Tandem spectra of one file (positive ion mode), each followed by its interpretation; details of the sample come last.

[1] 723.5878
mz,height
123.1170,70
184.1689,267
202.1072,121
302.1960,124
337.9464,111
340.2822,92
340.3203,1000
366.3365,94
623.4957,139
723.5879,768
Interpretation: Ion C42H79N2O7+, likely [M+H]+ of C42H78N2O7; structure open. This scan alone may not settle the call. Elutes at 7.3 min.
Chance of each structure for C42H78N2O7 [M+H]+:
- CCCCCCCCCCCCCCCC(=O)OCCN1C(C)(C)CC(OC(=O)CCC(=O)OC2CC(C)(C)N(CCO)C(C)(C)C2)CC1(C)C (in silico): 12%
- other: 88%
Assigned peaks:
- 723.5879: C42H79N2O7+ (precursor)
- 366.3365: C23H44NO2+
- 340.3203: C21H42NO2+
- 302.1960: C15H28NO5+
- 202.1072: C9H16NO4+
- 184.1689: C11H22NO+
- 123.1170: C9H15+

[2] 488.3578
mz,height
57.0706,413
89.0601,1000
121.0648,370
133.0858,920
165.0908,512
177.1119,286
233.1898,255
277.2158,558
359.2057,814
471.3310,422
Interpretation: [M+NH4]+ of C26H46O7, probably CC(C)(C)CC(C)(C)c1ccc(OCCOCCOCCOCCOCCOCCO)cc1. Likely class: Benzene and substituted derivatives. Elutes at 8.2 min.
Chance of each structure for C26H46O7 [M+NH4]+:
- CC(C)(C)CC(C)(C)c1ccc(OCCOCCOCCOCCOCCOCCO)cc1: 78%
- other: 22%
Assigned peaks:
- 471.3310: C26H47O7+ loss of NH3
- 359.2057: C18H31O7+ from *c1ccc(OCCOCCOCCOCCOCCOCCO)cc1
- 233.1898: C16H25O+ from *CCOc1ccc(C(C)(C)CC(C)(C)C)cc1
- 165.0908: C10H13O2+
- 121.0648: C8H9O+
- 57.0706: C4H9+ from *C(C)(C)C

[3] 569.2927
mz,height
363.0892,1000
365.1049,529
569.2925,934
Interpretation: Best ion formula, uncertain: C27H46NaO11+. Elutes at 6.5 min.
Assigned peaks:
- 569.2925: C27H46NaO11+ (precursor)
- 365.1049: C12H22NaO11+
- 363.0892: C12H20NaO11+

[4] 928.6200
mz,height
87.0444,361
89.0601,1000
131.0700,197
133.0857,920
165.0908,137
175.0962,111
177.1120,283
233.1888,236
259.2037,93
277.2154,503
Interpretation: Tentatively CC(C)(C)CC(C)(C)c1ccc(OCCOCCOCCOCCOCCOCCOCCOCCOCCOCCOCCOCCOCCOCCOCCOCCO)cc1 or a related isomer (C46H86O17, [M+NH4]+). Elutes at 8.0 min.
Chance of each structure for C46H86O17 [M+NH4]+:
- CC(C)(C)CC(C)(C)c1ccc(OCCOCCOCCOCCOCCOCCOCCOCCOCCOCCOCCOCCOCCOCCOCCOCCO)cc1: 32%
- CCCCCCCCc1ccc(OCCOCCOCCOCCOCCOCCOCCOCCOCCOCCOCCOCCOCCOCCOCCOCCO)cc1: 14%
- other: 54%
Assigned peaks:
- 277.2154: C18H29O2+
- 177.1120: C8H17O4+
- 175.0962: C8H15O4+
- 165.0908: C10H13O2+
- 133.0857: C6H13O3+
- 131.0700: C6H11O3+
- 89.0601: C4H9O2+
- 87.0444: C4H7O2+

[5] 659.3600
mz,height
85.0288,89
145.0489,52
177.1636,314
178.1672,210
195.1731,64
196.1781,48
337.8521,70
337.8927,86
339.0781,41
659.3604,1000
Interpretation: Low-mass fragments fit 85.0288 C4H5O2+. No formula scored well. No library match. Elutes at 6.6 min.

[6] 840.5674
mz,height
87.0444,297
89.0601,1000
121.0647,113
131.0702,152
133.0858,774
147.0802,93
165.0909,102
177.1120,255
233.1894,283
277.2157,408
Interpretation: Ion C42H82NO15+, likely [M+NH4]+ of C42H78O15; structure open. Elutes at 8.0 min.
Chance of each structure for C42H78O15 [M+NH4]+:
- Triton X-100.14, CC(C)(C)CC(C)(C)c1ccc(OCCOCCOCCOCCOCCOCCOCCOCCOCCOCCOCCOCCOCCOCCO)cc1: 30%
- CCCCCCCCc1ccc(OCCOCCOCCOCCOCCOCCOCCOCCOCCOCCOCCOCCOCCOCCO)cc1: 15%
- other: 55%
Assigned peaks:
- 277.2157: C18H29O2+
- 233.1894: C16H25O+
- 177.1120: C8H17O4+
- 165.0909: C10H13O2+
- 147.0802: C10H11O+
- 133.0858: C6H13O3+
- 131.0702: C6H11O3+
- 121.0647: C8H9O+
- 89.0601: C4H9O2+
- 87.0444: C4H7O2+

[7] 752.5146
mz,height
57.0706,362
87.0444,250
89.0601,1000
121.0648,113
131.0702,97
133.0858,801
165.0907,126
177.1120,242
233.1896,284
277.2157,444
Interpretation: [M+NH4]+ of C38H70O13, probably CC(C)(C)CC(C)(C)c1ccc(OCCOCCOCCOCCOCCOCCOCCOCCOCCOCCOCCOCCO)cc1. Elutes at 8.1 min.
Chance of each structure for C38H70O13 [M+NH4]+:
- CC(C)(C)CC(C)(C)c1ccc(OCCOCCOCCOCCOCCOCCOCCOCCOCCOCCOCCOCCO)cc1: 74%
- CCCCCCCCc1ccc(OCCOCCOCCOCCOCCOCCOCCOCCOCCOCCOCCOCCO)cc1: 4%
- other: 22%
Assigned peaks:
- 277.2157: C18H29O2+ from *CCOCCOc1ccc(C(C)(C)CC(C)(C)C)cc1
- 233.1896: C16H25O+ from *CCOc1ccc(C(C)(C)CC(C)(C)C)cc1
- 177.1120: C8H17O4+ from *CCOCCOCCOCCO
- 165.0907: C10H13O2+
- 133.0858: C6H13O3+ from *CCOCCOCCO
- 131.0702: C6H11O3+
- 121.0648: C8H9O+
- 89.0601: C4H9O2+ from *CCOCCO
- 87.0444: C4H7O2+
- 57.0706: C4H9+ from *C(C)(C)C

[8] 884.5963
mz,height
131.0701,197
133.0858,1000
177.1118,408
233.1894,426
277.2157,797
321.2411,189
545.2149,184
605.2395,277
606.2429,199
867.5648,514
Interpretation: Best ion formula, uncertain: C44H86NO16+. Elutes at 8.0 min.
Chance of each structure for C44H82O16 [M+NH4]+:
- CC(C)(C)CC(C)(C)c1ccc(OCCOCCOCCOCCOCCOCCOCCOCCOCCOCCOCCOCCOCCOCCOCCO)cc1: 42%
- CCCCCCCCc1ccc(OCCOCCOCCOCCOCCOCCOCCOCCOCCOCCOCCOCCOCCOCCOCCO)cc1: 12%
- other: 46%
Assigned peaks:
- 867.5648: C44H83O16+ loss of NH3
- 277.2157: C18H29O2+
- 233.1894: C16H25O+
- 177.1118: C8H17O4+
- 133.0858: C6H13O3+
- 131.0701: C6H11O3+

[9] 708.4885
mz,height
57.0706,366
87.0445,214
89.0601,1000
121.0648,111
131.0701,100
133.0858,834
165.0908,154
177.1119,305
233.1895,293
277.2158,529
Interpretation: [M+NH4]+ of C36H66O12; best candidate, uncertain: Octoxynol-11, CC(C)(C)CC(C)(C)c1ccc(OCCOCCOCCOCCOCCOCCOCCOCCOCCOCCOCCO)cc1. Elutes at 8.1 min.
Chance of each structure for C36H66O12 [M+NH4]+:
- Octoxynol-11, CC(C)(C)CC(C)(C)c1ccc(OCCOCCOCCOCCOCCOCCOCCOCCOCCOCCOCCO)cc1: 58%
- CCCCCCCCc1ccc(OCCOCCOCCOCCOCCOCCOCCOCCOCCOCCOCCO)cc1: 8%
- other: 34%
Assigned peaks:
- 277.2158: C18H29O2+
- 233.1895: C16H25O+
- 177.1119: C8H17O4+
- 165.0908: C10H13O2+
- 133.0858: C6H13O3+
- 131.0701: C6H11O3+
- 121.0648: C8H9O+
- 89.0601: C4H9O2+
- 87.0445: C4H7O2+
- 57.0706: C4H9+

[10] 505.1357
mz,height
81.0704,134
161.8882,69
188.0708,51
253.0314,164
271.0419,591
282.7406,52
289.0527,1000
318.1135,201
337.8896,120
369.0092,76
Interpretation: Ion C19H30NaO12S+, likely [M+Na]+ of C19H30O12S; structure open. This ion alone may not settle the call. Elutes at 6.7 min.
Assigned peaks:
- 369.0092: C9H14NaO12S+ loss of C10H16
- 318.1135: C14H22O6S+•
- 289.0527: C9H14NaO9+
- 81.0704: C6H9+

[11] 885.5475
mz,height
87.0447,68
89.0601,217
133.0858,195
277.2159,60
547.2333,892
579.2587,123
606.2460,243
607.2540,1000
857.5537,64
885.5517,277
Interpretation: Tentatively Pheophytin-b, C=Cc1c(C)c2cc3nc(c4c5[nH]c(cc6nc(cc1[nH]2)C(C=O)=C6CC)c(C)c5C(=O)C4C(=O)OC)C(CCC(=O)OCC=C(C)CCCC(C)CCCC(C)CCCC(C)C)C3C or a related isomer (C55H72N4O6, [M+H]+). Elutes at 8.0 min.
Chance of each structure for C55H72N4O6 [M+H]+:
- Pheophytin-b, C=Cc1c(C)c2cc3nc(c4c5[nH]c(cc6nc(cc1[nH]2)C(C=O)=C6CC)c(C)c5C(=O)C4C(=O)OC)C(CCC(=O)OCC=C(C)CCCC(C)CCCC(C)CCCC(C)C)C3C: 64%
- other: 36%
Assigned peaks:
- 885.5517: C55H73N4O6+ (precursor)
- 607.2540: C35H35N4O6+
- 606.2460: C35H34N4O6+•
- 579.2587: C34H35N4O5+
- 547.2333: C33H31N4O4+
- 277.2159: C18H29O2+
- 87.0447: C4H7O2+

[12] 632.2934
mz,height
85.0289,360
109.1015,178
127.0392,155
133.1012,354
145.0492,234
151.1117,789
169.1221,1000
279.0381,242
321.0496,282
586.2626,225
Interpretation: Best ion formula, uncertain: C29H46NO14+. This scan alone may not settle the call. Elutes at 6.2 min.
Assigned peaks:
- 586.2626: C28H42O13+•
- 279.0381: C12H9NO7+•
- 169.1221: C10H17O2+
- 151.1117: C10H15O+
- 145.0492: C6H9O4+
- 133.1012: C10H13+
- 127.0392: C6H7O3+
- 109.1015: C8H13+
- 85.0289: C4H5O2+

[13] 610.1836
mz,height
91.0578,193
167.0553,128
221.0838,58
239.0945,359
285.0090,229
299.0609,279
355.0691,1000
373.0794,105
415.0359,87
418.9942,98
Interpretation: Reads as siloxane background ion. Elutes at 8.0 min.

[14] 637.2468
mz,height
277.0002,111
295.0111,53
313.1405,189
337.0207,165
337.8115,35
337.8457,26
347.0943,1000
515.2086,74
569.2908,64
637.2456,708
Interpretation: Best ion formula, uncertain: C29H42NaO14+. Elutes at 6.2 min.
Assigned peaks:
- 637.2456: C29H42NaO14+ (precursor)
- 515.2086: C22H36NaO12+ loss of C7H6O2
- 347.0943: C12H20NaO10+
- 313.1405: C17H22NaO4+

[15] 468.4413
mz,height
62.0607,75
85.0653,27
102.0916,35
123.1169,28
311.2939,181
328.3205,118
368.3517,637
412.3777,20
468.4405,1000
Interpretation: [M+H]+ of C29H57NO3; probably CCCCCCCCCCCCCCCCCC(=O)OCCN1C(C)(C)CC(O)CC1(C)C or a near isomer. Likely class: Fatty Acyls. Elutes at 7.6 min.
Chance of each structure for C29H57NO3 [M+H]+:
- CCCCCCCCCCCCCCCCCC(=O)OCCN1C(C)(C)CC(O)CC1(C)C: 71%
- other: 29%
Assigned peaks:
- 468.4405: C29H58NO3+ (precursor)
- 368.3517: C23H46NO2+ loss of C6H12O
- 328.3205: C20H42NO2+ loss of C9H16O
- 311.2939: C20H39O2+ loss of C9H19NO
- 123.1169: C9H15+
- 102.0916: C5H12NO+
- 85.0653: C5H9O+
- 62.0607: C2H8NO+

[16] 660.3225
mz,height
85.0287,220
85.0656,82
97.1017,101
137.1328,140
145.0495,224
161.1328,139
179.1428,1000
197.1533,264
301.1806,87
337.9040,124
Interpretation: Best ion formula, uncertain: C31H50NO14+. This ion alone may not settle the call. Elutes at 6.6 min.
Assigned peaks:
- 301.1806: C19H25O3+
- 197.1533: C12H21O2+
- 179.1428: C12H19O+
- 161.1328: C12H17+
- 145.0495: C6H9O4+
- 137.1328: C10H17+
- 97.1017: C7H13+
- 85.0656: C5H9O+
- 85.0287: C4H5O2+

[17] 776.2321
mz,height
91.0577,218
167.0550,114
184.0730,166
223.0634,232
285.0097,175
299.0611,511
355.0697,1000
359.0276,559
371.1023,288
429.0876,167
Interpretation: Reads as siloxane background ion. Elutes at 8.3 min.

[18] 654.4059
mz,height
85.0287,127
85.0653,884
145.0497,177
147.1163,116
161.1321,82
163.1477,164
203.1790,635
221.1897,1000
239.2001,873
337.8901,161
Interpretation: Best ion formula, uncertain: C31H60NO13+. Elutes at 6.6 min.
Chance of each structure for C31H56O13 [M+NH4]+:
- COC(=O)CCCCCCCC=CCCCCCCC(C)OC1OC(CO)C(O)C(O)C1OC1OC(CO)C(O)C(O)C1O: 36%
- COC(=O)CCCCCCCC=CCCCCCCCCOC1OC(CO)C(O)C(O)C1OC1OC(CO)C(O)C(O)C1O: 4%
- CCOC(=O)CCCCCCCC=CCCCCCC(C)OC1OC(CO)C(O)C(O)C1OC1OC(CO)C(O)C(O)C1O: 3%
- other: 57%
Assigned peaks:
- 239.2001: C15H27O2+
- 221.1897: C15H25O+
- 203.1790: C15H23+
- 163.1477: C12H19+
- 161.1321: C12H17+
- 147.1163: C11H15+
- 145.0497: C6H9O4+
- 85.0653: C5H9O+
- 85.0287: C4H5O2+

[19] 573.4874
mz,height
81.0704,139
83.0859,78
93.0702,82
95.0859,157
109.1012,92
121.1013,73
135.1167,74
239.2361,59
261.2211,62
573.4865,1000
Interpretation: Ion formula C37H65O4+; adduct and structure open. This scan alone may not settle the call. Elutes at 7.7 min.
Assigned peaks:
- 573.4865: C37H65O4+ (precursor)
- 261.2211: C18H29O+
- 239.2361: C16H31O+
- 135.1167: C10H15+
- 121.1013: C9H13+
- 109.1012: C8H13+
- 95.0859: C7H11+
- 93.0702: C7H9+
- 83.0859: C6H11+
- 81.0704: C6H9+

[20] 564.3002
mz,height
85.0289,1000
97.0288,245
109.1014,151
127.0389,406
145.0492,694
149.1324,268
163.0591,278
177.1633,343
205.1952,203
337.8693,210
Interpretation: Best ion formula, uncertain: C26H46NO12+. Elutes at 6.4 min.
Chance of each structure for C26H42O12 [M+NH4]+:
- C=C(C)C1CCC2=C(C1)C(C)C(OC1OC(CO)C(O)C(O)C1OC1OC(CO)C(O)C(O)C1O)C(O)C2: 10%
- CCCCCCCCOc1ccc(OC2OC(CO)C(OC3OC(CO)C(O)C(O)C3O)C(O)C2O)cc1: 3%
- other: 87%
Assigned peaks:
- 205.1952: C15H25+
- 177.1633: C13H21+
- 149.1324: C11H17+
- 145.0492: C6H9O4+
- 127.0389: C6H7O3+
- 109.1014: C8H13+
- 97.0288: C5H5O2+
- 85.0289: C4H5O2+

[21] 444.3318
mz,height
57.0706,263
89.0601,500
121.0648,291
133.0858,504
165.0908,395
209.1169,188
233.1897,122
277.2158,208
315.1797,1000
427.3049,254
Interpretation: [M+NH4]+ of C24H42O6, probably CC(C)(C)CC(C)(C)c1ccc(OCCOCCOCCOCCOCCO)cc1. Elutes at 8.2 min.
Chance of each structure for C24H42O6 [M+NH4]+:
- CC(C)(C)CC(C)(C)c1ccc(OCCOCCOCCOCCOCCO)cc1: 77%
- other: 23%
Assigned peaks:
- 427.3049: C24H43O6+ loss of NH3
- 315.1797: C16H27O6+ from *c1ccc(OCCOCCOCCOCCOCCO)cc1
- 233.1897: C16H25O+ from *CCOc1ccc(C(C)(C)CC(C)(C)C)cc1
- 209.1169: C12H17O3+
- 165.0908: C10H13O2+
- 121.0648: C8H9O+
- 57.0706: C4H9+ from *C(C)(C)C

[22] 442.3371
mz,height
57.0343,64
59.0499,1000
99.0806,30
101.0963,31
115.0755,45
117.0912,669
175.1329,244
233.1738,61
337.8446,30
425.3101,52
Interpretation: [M+NH4]+ of C21H44O8, probably PPG (7), CC(O)COC(C)COC(C)COC(C)COC(C)COC(C)COC(C)CO. Elutes at 6.2 min.
Chance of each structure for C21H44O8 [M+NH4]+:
- PPG (7), CC(O)COC(C)COC(C)COC(C)COC(C)COC(C)COC(C)CO: 86%
- CC(O)COCC(C)OCC(C)OCC(C)OCC(C)OCC(C)OCC(C)O: 3%
- other: 11%
Assigned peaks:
- 425.3101: C21H45O8+ loss of NH3
- 233.1738: C12H25O4+
- 175.1329: C9H19O3+
- 117.0912: C6H13O2+
- 115.0755: C6H11O2+
- 59.0499: C3H7O+
- 57.0343: C3H5O+

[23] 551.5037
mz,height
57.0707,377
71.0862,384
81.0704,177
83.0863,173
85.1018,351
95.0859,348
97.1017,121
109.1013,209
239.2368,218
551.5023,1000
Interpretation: Best ion formula, uncertain: C35H67O4+. Elutes at 7.4 min.
Assigned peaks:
- 551.5023: C35H67O4+ (precursor)
- 239.2368: C16H31O+
- 109.1013: C8H13+
- 97.1017: C7H13+
- 95.0859: C7H11+
- 85.1018: C6H13+
- 83.0863: C6H11+
- 81.0704: C6H9+
- 71.0862: C5H11+
- 57.0707: C4H9+

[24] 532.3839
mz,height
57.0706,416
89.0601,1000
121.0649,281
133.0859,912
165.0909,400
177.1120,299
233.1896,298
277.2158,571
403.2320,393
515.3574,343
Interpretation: [M+NH4]+ of C28H50O8, probably CC(C)(C)CC(C)(C)c1ccc(OCCOCCOCCOCCOCCOCCOCCO)cc1. Likely class: Benzene and substituted derivatives. Elutes at 8.2 min.
Chance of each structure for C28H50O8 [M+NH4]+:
- CC(C)(C)CC(C)(C)c1ccc(OCCOCCOCCOCCOCCOCCOCCO)cc1: 76%
- other: 24%
Assigned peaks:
- 515.3574: C28H51O8+ loss of NH3
- 403.2320: C20H35O8+ from *c1ccc(OCCOCCOCCOCCOCCOCCOCCO)cc1
- 277.2158: C18H29O2+ from *CCOCCOc1ccc(C(C)(C)CC(C)(C)C)cc1
- 233.1896: C16H25O+ from *CCOc1ccc(C(C)(C)CC(C)(C)C)cc1
- 165.0909: C10H13O2+
- 121.0649: C8H9O+
- 57.0706: C4H9+ from *C(C)(C)C

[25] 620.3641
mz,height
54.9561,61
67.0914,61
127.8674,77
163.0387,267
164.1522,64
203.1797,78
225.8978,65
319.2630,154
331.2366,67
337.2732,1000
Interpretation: Ion C30H54NO12+, likely [M+NH4]+ of C30H50O12; structure open. This ion alone may not settle the call. Elutes at 6.7 min.
Assigned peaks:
- 337.2732: C21H37O3+
- 319.2630: C21H35O2+
- 203.1797: C15H23+
- 163.0387: C9H7O3+

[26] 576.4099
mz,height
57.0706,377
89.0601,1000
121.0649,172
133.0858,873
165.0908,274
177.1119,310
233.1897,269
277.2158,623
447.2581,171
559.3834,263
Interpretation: [M+NH4]+ of C30H54O9; best candidate, uncertain: Anapoe-X-114, CC(C)(C)CC(C)(C)c1ccc(OCCOCCOCCOCCOCCOCCOCCOCCO)cc1. Elutes at 8.1 min.
Chance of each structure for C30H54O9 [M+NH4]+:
- Anapoe-X-114, CC(C)(C)CC(C)(C)c1ccc(OCCOCCOCCOCCOCCOCCOCCOCCO)cc1: 54%
- CCCCCCCCc1ccc(OCCOCCOCCOCCOCCOCCOCCOCCO)cc1: 11%
- other: 35%
Assigned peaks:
- 559.3834: C30H55O9+ loss of NH3
- 447.2581: C22H39O9+ loss of C8H19N
- 277.2158: C18H29O2+
- 233.1897: C16H25O+
- 177.1119: C8H17O4+
- 165.0908: C10H13O2+
- 133.0858: C6H13O3+
- 121.0649: C8H9O+
- 89.0601: C4H9O2+
- 57.0706: C4H9+

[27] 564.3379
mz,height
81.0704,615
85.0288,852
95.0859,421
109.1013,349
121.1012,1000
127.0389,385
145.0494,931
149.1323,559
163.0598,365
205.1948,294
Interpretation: Tentatively CC(C)=CCCC(C)=CCCC(C)=CCOC1OC(CO)C(OC2OC(CO)C(O)C(O)C2O)C(O)C1O or a related isomer (C27H46O11, [M+NH4]+). Elutes at 6.5 min.
Chance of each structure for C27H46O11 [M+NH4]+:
- CC(C)=CCCC(C)=CCCC(C)=CCOC1OC(CO)C(OC2OC(CO)C(O)C(O)C2O)C(O)C1O: 16%
- CC(C)=CCCC(C)=CCCC(C)=CCOC1OC(COC2OC(CO)C(O)C(O)C2O)C(O)C(O)C1O (in silico): 4%
- other: 80%
Assigned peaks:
- 205.1948: C15H25+
- 163.0598: C6H11O5+
- 149.1323: C11H17+
- 145.0494: C6H9O4+
- 127.0389: C6H7O3+
- 121.1012: C9H13+
- 109.1013: C8H13+
- 95.0859: C7H11+
- 85.0288: C4H5O2+
- 81.0704: C6H9+

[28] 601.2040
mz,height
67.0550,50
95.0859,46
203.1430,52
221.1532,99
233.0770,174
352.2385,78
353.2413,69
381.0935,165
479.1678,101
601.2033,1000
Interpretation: Ion C32H34NaO10+, likely [M+Na]+ of C32H34O10; structure open. This ion alone may not settle the call. Elutes at 8.2 min.
Assigned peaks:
- 601.2033: C32H34NaO10+ (precursor)
- 479.1678: C25H28NaO8+ loss of C7H6O2
- 381.0935: C19H18NaO7+
- 221.1532: C14H21O2+
- 203.1430: C14H19O+
- 95.0859: C7H11+
- 67.0550: C5H7+

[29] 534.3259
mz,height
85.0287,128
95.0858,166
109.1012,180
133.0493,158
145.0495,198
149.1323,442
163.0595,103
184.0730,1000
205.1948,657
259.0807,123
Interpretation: Low-mass fragments fit 149.1323 C11H17+, 145.0495 C6H9O4+, 133.0493 C5H9O4+, 109.1012 C8H13+, 95.0858 C7H11+, 85.0287 C4H5O2+. No formula scored well. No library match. Elutes at 6.4 min.

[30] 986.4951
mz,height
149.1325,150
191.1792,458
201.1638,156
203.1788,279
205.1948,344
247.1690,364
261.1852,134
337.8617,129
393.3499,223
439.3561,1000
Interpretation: Tentatively COC(=O)COC1OC2C(O)C(OC3CCC4(C)C(CCC5(C)C4CC=C4C6CC(C)(C)CCC6(C(=O)OC6OC(CO)C(O)C(O)C6O)CCC45C)C3(C)C)OC(C(=O)O)C2OC1(O)C(=O)O or a related isomer (C48H72O20, [M+NH4]+). Elutes at 6.3 min.
Assigned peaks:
- 439.3561: C30H47O2+
- 261.1852: C17H25O2+
- 247.1690: C16H23O2+
- 205.1948: C15H25+
- 203.1788: C15H23+
- 201.1638: C15H21+
- 191.1792: C14H23+
- 149.1325: C11H17+

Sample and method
Organism or sample type: Gardenia jasminoides
Instrument: Orbitrap Fusion
Material: flower
Setting: botanical garden, adult live plants
Study: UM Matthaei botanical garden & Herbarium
